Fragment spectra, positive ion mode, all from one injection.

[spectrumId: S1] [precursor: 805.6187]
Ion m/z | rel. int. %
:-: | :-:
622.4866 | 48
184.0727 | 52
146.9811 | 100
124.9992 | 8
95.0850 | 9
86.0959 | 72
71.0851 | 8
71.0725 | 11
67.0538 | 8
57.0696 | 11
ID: By mass alone: 95.0850 C7H11+, 86.0959 C5H12N+, 71.0851 C5H11+, 67.0538 C5H7+, 57.0696 C4H9+. Observed at 785 s.

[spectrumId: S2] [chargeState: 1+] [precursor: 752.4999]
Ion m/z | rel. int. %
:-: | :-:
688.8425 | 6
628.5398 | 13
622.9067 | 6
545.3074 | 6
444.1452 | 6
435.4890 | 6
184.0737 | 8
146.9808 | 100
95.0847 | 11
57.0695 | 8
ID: By mass alone: 95.0847 C7H11+, 57.0695 C4H9+. Observed at 803 s.

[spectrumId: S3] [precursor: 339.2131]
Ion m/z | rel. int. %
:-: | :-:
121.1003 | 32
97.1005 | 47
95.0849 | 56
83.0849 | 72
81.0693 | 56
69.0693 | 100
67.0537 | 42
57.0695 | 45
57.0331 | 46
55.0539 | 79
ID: By mass alone: 121.1003 C9H13+, 97.1005 C7H13+, 95.0849 C7H11+, 83.0849 C6H11+, 81.0693 C6H9+, 69.0693 C5H9+, 67.0537 C5H7+, 57.0695 C4H9+, 57.0331 C3H5O+, 55.0539 C4H7+. Ranked ion formulas (unconfirmed): C17H32NaO5+, score 0.15. Observed at 768 s.

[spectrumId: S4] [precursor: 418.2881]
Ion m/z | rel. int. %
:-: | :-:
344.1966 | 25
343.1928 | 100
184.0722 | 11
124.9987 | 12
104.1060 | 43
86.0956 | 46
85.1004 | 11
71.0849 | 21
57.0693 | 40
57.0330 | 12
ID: By mass alone: 104.1060 C5H14NO+, 86.0956 C5H12N+, 85.1004 C6H13+, 71.0849 C5H11+, 57.0693 C4H9+, 57.0330 C3H5O+. Often a marker: 104.1060 (choline); isomers are possible. Observed at 772 s.

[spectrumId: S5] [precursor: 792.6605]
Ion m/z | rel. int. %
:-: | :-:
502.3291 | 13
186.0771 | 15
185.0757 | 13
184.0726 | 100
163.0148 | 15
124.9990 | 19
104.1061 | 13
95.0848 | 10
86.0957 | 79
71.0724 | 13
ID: By mass alone: 104.1061 C5H14NO+, 95.0848 C7H11+, 86.0957 C5H12N+. Observed at 810 s.

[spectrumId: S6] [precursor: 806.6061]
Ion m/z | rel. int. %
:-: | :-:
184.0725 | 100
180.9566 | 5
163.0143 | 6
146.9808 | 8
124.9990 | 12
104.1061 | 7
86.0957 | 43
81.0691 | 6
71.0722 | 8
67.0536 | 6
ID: By mass alone: 104.1061 C5H14NO+, 86.0957 C5H12N+, 81.0691 C6H9+, 67.0536 C5H7+. Observed at 802 s.

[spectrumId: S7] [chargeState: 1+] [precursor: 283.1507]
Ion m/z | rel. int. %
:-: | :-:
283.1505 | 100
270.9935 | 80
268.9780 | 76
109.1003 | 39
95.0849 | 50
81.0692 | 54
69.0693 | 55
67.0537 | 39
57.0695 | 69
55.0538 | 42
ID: By mass alone: 109.1003 C8H13+, 95.0849 C7H11+, 81.0692 C6H9+, 69.0693 C5H9+, 67.0537 C5H7+, 57.0695 C4H9+, 55.0538 C4H7+. Observed at 757 s.

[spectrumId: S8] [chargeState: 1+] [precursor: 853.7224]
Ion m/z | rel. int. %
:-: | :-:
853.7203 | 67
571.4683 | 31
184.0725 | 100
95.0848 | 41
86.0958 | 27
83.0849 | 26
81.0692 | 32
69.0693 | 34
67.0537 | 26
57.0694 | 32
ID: By mass alone: 95.0848 C7H11+, 86.0958 C5H12N+, 83.0849 C6H11+, 81.0692 C6H9+, 69.0693 C5H9+, 67.0537 C5H7+, 57.0694 C4H9+. Observed at 755 s.

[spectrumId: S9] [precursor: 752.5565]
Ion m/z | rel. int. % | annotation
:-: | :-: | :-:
628.5364 | 5 | C37H75NO4P+
184.0726 | 100 | C5H15NO4P+
146.9810 | 36 | 
124.9990 | 7 | C2H6O4P+
95.0848 | 3 | 
86.0957 | 15 | C5H12N+
81.0692 | 3 | 
71.0849 | 3 | 
60.0804 | 2 | 
57.0695 | 3 | 
ID: Ion formula probably C43H79NO7P+. Another ion of the same compound would help confirm this. (p = 0.62). Observed at 785 s.

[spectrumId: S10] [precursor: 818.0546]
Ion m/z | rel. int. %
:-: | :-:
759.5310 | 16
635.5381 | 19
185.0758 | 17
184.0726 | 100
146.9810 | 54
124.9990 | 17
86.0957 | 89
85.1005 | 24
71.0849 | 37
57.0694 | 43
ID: By mass alone: 86.0957 C5H12N+, 85.1005 C6H13+, 71.0849 C5H11+, 57.0694 C4H9+. Observed at 771 s.

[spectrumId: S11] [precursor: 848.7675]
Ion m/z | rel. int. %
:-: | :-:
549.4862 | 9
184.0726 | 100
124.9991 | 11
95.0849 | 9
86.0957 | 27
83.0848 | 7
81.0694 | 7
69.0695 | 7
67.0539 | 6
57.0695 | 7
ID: By mass alone: 95.0849 C7H11+, 86.0957 C5H12N+, 83.0848 C6H11+, 81.0694 C6H9+, 69.0695 C5H9+, 67.0539 C5H7+, 57.0695 C4H9+. Observed at 820 s.

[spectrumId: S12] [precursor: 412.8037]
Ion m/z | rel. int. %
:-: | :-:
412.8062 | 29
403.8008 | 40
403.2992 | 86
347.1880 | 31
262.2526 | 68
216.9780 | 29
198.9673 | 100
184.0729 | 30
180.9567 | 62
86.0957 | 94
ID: By mass alone: 86.0957 C5H12N+. Observed at 797 s.

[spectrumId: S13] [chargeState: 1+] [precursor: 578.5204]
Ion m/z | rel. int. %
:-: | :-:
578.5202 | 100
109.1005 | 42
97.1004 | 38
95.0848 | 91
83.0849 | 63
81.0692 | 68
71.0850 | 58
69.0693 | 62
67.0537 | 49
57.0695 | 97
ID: Ion formula probably C37H69O4+. Observed at 779 s.

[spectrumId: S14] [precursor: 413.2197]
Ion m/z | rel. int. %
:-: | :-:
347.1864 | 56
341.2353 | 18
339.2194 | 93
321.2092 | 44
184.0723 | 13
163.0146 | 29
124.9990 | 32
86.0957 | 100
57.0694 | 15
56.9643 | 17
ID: Mass differences fit C2H2O3 to 339.2194. By mass alone: 86.0957 C5H12N+, 57.0694 C4H9+. Observed at 788 s.

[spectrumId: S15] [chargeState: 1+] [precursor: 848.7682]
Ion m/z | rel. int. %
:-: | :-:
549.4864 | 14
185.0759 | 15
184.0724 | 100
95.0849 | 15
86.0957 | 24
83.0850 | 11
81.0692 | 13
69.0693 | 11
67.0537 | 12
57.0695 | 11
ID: By mass alone: 95.0849 C7H11+, 86.0957 C5H12N+, 83.0850 C6H11+, 81.0692 C6H9+, 69.0693 C5H9+, 67.0537 C5H7+, 57.0695 C4H9+. Observed at 779 s.

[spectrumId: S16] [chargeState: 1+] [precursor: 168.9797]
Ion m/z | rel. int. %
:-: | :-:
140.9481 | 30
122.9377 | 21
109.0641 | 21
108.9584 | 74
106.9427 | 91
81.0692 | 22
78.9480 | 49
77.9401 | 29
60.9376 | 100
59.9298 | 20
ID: Reads as inorganic or metal-containing ion. (p = 0.80). Observed at 826 s.

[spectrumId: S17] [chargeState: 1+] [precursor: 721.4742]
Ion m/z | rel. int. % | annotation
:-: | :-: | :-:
597.4832 | 21 | 
575.5015 | 9 | 
146.9806 | 100 | C2H5NaO4P+
109.1002 | 6 | C8H13+
95.0846 | 11 | C7H11+
85.1003 | 4 | 
81.0691 | 11 | C6H9+
71.0848 | 6 | C5H11+
67.0536 | 9 | C5H7+
57.0693 | 8 | C4H9+
ID: Ion formula probably C39H71NaO8P+. Another ion of the same compound would help confirm this. (p = 0.54). Observed at 815 s.

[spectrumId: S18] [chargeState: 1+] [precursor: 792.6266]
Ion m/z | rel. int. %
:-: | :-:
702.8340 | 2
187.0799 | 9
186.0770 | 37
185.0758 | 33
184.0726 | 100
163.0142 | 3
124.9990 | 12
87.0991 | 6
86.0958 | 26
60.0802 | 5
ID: By mass alone: 86.0958 C5H12N+, 60.0802 C3H10N+. Observed at 796 s.

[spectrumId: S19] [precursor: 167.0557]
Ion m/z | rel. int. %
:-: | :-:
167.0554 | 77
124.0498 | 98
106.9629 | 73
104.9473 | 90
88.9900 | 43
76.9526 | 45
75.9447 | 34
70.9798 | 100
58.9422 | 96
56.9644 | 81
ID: C6H7N4O2+; most likely C6H6N4O2 as [M+H]+. No structure assigned. Some main peaks are unassigned, so the spectrum may be mixed. Observed at 807 s.

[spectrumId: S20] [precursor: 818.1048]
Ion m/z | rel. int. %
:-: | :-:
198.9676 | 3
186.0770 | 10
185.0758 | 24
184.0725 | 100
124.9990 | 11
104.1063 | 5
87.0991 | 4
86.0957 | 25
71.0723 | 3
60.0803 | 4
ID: By mass alone: 104.1063 C5H14NO+, 86.0957 C5H12N+. Observed at 794 s.

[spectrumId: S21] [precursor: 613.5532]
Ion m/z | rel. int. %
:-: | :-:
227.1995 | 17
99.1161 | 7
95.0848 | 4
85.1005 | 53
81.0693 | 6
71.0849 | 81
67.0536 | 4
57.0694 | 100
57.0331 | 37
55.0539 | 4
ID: Ranked ion formulas (unconfirmed): C41H73O3+, score 0.87. If right, neutral C41H72O3, [M+H]+. Under C41H73O3+: peaks explained: 227.1995 C14H27O2+, 99.1161 C7H15+, 85.1005 C6H13+, 81.0693 C6H9+, 71.0849 C5H11+, 67.0536 C5H7+, 57.0694 C4H9+, 57.0331 C3H5O+. Observed at 785 s.

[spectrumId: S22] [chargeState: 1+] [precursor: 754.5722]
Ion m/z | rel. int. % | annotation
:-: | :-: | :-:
185.0758 | 12 | 
184.0726 | 100 | C5H15NO4P+
146.9811 | 3 | 
124.9990 | 6 | C2H6O4P+
95.0847 | 2 | 
86.0957 | 14 | C5H12N+
81.0694 | 2 | 
69.0694 | 1 | 
67.0539 | 2 | 
60.0803 | 4 | 
ID: Ion formula probably C43H81NO7P+. (p = 0.66). Observed at 820 s.

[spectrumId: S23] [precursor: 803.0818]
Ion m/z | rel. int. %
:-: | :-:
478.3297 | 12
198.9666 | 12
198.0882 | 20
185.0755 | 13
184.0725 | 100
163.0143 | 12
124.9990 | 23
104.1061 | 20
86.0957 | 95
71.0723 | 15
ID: By mass alone: 104.1061 C5H14NO+, 86.0957 C5H12N+. Often a marker: 104.1061 (choline); isomers are possible. Observed at 799 s.

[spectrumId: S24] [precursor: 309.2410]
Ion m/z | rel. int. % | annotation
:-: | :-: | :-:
295.2114 | 31 | 
207.0640 | 100 | 
179.0327 | 30 | 
109.1004 | 36 | C8H13+
95.0847 | 36 | C7H11+
93.0691 | 25 | C7H9+
81.0691 | 38 | C6H9+
69.0693 | 44 | C5H9+
67.0538 | 29 | C5H7+
57.0694 | 64 | C4H9+
ID: The ion is C19H33O3+. (p = 0.97). Observed at 762 s.

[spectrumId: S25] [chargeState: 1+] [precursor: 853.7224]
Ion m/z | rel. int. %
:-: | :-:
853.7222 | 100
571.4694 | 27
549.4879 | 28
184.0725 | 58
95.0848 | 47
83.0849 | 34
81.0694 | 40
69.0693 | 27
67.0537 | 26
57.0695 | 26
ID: By mass alone: 95.0848 C7H11+, 83.0849 C6H11+, 81.0694 C6H9+, 69.0693 C5H9+, 67.0537 C5H7+, 57.0695 C4H9+. Observed at 778 s.

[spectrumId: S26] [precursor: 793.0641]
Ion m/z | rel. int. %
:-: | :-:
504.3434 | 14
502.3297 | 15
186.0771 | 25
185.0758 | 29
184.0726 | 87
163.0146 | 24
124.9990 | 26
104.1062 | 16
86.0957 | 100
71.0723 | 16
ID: By mass alone: 104.1062 C5H14NO+, 86.0957 C5H12N+. Often a marker: 104.1062 (choline); isomers are possible. Observed at 801 s.

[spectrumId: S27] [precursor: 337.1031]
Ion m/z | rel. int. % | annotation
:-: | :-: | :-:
190.9523 | 23 | 
123.1158 | 29 | 
109.1004 | 39 | C8H13+
95.0848 | 98 | C7H11+
83.0848 | 29 | C6H11+
81.0692 | 100 | C6H9+
69.0693 | 64 | C5H9+
67.0537 | 84 | C5H7+
57.0330 | 38 | C3H5O+
55.0538 | 66 | C4H7+
ID: C18H18NaO5+; most likely C18H18O5 as [M+Na]+. No structure assigned. (p = 0.76). Observed at 763 s.

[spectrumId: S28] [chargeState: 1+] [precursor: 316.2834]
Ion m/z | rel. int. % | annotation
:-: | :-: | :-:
316.2869 | 7 | 
295.1563 | 4 | 
255.2305 | 32 | C16H31O2+ (loss of C2H7NO)
203.1654 | 4 | 
106.0855 | 96 | C4H12NO2+
88.0750 | 100 | C4H10NO+
71.0851 | 4 | C5H11+
70.0683 | 5 | 
70.0646 | 19 | C4H8N+
57.0695 | 8 | C4H9+
ID: C18H38NO3+; most likely C18H37NO3 as [M+H]+. No structure assigned. Class: Fatty Acyls. (p = 0.99). Observed at 784 s.
Possible structures for C18H37NO3 [M+H]+ (probability): 0.30 N,N-bis(2-hydroxyethyl)tetradecanamide, CCCCCCCCCCCCCC(=O)N(CCO)CCO; 0.70 none of these

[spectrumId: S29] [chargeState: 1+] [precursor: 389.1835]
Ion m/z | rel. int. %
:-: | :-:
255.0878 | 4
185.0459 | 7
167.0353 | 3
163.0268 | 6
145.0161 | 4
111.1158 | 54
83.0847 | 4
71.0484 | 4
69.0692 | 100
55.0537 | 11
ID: By mass alone: 111.1158 C8H15+, 69.0692 C5H9+, 55.0537 C4H7+. Observed at 787 s.

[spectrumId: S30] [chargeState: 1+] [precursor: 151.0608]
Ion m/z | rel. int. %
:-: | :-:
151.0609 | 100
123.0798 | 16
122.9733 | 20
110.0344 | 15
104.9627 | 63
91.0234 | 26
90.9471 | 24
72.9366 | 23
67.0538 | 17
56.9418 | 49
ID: Ion formula probably C6H7N4O+. This spectrum alone may not be enough to confirm it. Some main peaks are unassigned, so the spectrum may be mixed. Observed at 808 s.

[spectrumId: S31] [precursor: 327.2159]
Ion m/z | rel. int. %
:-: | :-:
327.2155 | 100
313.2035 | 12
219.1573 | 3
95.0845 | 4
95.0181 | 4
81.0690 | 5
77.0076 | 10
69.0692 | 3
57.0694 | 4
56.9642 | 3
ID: By mass alone: 95.0845 C7H11+, 81.0690 C6H9+, 69.0692 C5H9+, 57.0694 C4H9+. Observed at 792 s.

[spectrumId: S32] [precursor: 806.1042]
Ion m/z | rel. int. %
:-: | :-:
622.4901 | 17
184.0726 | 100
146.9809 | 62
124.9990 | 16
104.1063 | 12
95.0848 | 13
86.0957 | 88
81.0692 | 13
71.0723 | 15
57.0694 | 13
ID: By mass alone: 104.1063 C5H14NO+, 95.0848 C7H11+, 86.0957 C5H12N+, 81.0692 C6H9+, 57.0694 C4H9+. Observed at 801 s.

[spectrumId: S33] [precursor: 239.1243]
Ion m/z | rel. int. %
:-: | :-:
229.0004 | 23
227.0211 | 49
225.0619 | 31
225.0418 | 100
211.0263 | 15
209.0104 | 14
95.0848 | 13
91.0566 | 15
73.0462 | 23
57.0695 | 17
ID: Ion formula probably C11H20NaO4+. Another ion of the same compound would help confirm this. Some main peaks are unassigned, so the spectrum may be mixed. Observed at 758 s.

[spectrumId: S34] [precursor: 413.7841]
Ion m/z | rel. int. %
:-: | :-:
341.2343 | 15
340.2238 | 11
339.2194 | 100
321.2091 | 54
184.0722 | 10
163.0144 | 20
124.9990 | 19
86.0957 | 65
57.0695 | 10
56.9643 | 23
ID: By mass alone: 86.0957 C5H12N+, 57.0695 C4H9+. Observed at 814 s.

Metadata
Acquired on: Orbitrap Fusion Lumos
Run type: blank
Method: C18 HSS T3, positive mode
Title: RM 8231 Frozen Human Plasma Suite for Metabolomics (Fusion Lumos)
